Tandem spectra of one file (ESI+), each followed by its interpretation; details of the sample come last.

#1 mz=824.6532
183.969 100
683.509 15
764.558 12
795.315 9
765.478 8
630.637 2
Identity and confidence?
Tentative composition C48H91NO7P+. This scan alone may not settle the call. Much of the strong signal is not assigned to this ion. Retention 23.2 min.

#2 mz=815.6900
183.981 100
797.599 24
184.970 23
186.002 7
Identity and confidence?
Tentative composition C47H94N2O6P+. The selected precursor is its M+2 isotope peak. Retention 23.3 min.

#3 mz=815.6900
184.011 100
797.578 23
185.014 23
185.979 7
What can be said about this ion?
Tentative composition C47H94N2O6P+. The selected precursor is its M+2 isotope peak. Retention 23.4 min.

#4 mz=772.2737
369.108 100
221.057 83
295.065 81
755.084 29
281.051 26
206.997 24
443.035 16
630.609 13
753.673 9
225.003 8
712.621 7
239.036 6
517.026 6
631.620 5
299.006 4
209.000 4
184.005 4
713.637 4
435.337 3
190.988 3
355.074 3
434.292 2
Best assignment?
Likely siloxane background ion. This scan alone may not settle the call. Estimated probability 0.93. Retention 23.7 min.

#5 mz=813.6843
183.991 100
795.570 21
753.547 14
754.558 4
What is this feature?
Tentative composition C47H94N2O6P+. This scan alone may not settle the call. Retention 23.7 min.

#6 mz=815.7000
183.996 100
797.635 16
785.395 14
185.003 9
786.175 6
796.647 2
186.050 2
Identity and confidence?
Tentative composition C47H96N2O6P+. This scan alone may not settle the call. Retention 23.7 min.

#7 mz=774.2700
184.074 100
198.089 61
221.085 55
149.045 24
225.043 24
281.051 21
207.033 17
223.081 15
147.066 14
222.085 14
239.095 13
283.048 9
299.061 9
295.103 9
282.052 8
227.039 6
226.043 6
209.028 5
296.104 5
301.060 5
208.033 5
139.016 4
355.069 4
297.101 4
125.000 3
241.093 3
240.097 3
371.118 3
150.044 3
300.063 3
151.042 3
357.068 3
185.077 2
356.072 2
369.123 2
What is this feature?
Likely siloxane background ion. Estimated probability 0.95. Retention 23.7 min.

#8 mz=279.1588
149.023 100 C8H5O3+
Best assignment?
Likely formula C16H22O4 ([M+H]+, ion C16H23O4+). Class: Benzene and substituted derivatives. Estimated probability 0.82. Retention 23.8 min.
Candidates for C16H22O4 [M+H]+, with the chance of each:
- 0.27 Dibutyl phthalate, CCCCOC(=O)c1ccccc1C(=O)OCCCC
- 0.07 Diisobutyl phthalate, CC(C)COC(=O)c1ccccc1C(=O)OCC(C)C
- 0.07 Octyl hydrogen phthalate, CCCCCCCCOC(=O)c1ccccc1C(=O)O
- 0.59 not listed

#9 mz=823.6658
640.602 100
764.595 46 C43H84NNaO6P+ (C3H9N lost)
641.605 29
765.597 15
146.982 14 C2H5NaO4P+
823.669 4 C46H93N2NaO6P+ precursor
198.089 3
184.074 3
618.620 3
600.609 2
Annotation?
Likely formula C46H93N2O6P ([M+Na]+, ion C46H93N2NaO6P+). Class: Sphingolipids. Estimated probability 0.90. Retention 23.8 min.

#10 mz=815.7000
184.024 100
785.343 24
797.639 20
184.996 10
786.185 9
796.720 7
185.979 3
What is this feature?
Tentative composition C47H96N2O6P+. Retention 23.9 min.

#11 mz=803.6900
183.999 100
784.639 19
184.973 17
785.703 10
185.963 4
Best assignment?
Tentative composition C46H94N2O6P+. The selected precursor is its M+2 isotope peak. Retention 23.9 min.

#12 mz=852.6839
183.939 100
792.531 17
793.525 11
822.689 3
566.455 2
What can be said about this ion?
Tentative composition C50H95NO7P+. This scan alone may not settle the call. Much of the strong signal is not assigned to this ion. Retention 24.0 min.

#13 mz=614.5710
264.268 100 C18H34N+
596.398 32
133.086 27
227.201 22 C14H27O2+
597.403 19
278.284 18 C19H36N+
265.274 16
392.390 12
326.109 10
582.344 9
209.755 8
Best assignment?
Tentative composition C37H76NO5+. Estimated probability 0.60. Retention 24.1 min.

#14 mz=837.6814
654.617 100
778.609 47 C44H86NNaO6P+ (C3H9N lost)
146.982 11 C2H5NaO4P+
655.621 11
779.615 6
837.683 4 C47H95N2NaO6P+ precursor
632.635 3
614.624 2
Annotation?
Likely the lipid SM 42:1;O2 (C47H95N2O6P, [M+Na]+). Estimated probability 0.82. Retention 24.4 min.

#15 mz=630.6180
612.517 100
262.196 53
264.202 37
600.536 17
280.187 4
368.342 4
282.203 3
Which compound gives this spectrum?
Composition C42H80NO2+; not identified further. This scan alone may not settle the call. Much of the strong signal is not assigned to this ion. Retention 24.4 min.

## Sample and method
Organism or sample type: Homo sapiens
Instrument: LTQ Velos ETD
Sample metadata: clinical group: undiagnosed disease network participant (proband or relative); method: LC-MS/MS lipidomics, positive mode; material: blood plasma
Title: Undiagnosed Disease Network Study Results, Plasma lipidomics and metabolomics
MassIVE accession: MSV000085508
